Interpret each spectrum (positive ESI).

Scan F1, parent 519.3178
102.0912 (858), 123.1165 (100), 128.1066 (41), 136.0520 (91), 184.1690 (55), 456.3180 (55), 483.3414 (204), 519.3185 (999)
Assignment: Precursor loses HCl to 483.3414. By mass alone: 123.1165 C9H15+. Formula: undetermined. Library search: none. Observed at 13.5 min.

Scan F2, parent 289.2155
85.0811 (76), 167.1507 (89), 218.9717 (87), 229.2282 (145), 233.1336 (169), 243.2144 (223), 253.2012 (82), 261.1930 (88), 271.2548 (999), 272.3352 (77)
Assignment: The ion is C19H29O2+. A better scan would help confirm this. Much of the strong signal is not assigned to this ion. Observed at 13.6 min.

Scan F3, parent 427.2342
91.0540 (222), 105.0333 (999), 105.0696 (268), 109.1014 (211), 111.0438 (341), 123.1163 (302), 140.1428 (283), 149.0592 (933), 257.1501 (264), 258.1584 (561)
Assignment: By mass alone: 140.1428 C9H18N+, 123.1163 C9H15+, 109.1014 C8H13+, 105.0696 C8H9+, 91.0540 C7H7+. Possible markers: 91.0540 (benzyl or tropylium). Formula: undetermined. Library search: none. Observed at 14.1 min.

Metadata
Organism: Homo sapiens
Acquired on: LTQ Orbitrap Velos
Method: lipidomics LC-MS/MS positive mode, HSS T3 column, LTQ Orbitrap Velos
Material: primary human airway epithelial cells
Time: 48 h
Treatment: mock infection
Dataset: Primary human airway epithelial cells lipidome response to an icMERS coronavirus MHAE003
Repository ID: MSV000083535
